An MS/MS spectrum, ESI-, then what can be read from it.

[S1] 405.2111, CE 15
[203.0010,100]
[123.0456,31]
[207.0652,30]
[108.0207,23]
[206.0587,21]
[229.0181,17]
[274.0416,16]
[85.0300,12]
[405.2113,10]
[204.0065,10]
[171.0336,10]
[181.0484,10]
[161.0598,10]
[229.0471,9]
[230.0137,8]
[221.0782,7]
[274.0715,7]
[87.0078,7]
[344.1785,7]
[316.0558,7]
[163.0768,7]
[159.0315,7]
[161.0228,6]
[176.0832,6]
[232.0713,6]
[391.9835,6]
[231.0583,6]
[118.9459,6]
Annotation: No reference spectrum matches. No formula scored well. Elutes at 139 s.

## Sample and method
MS platform: Waters SYNAPT G2-S
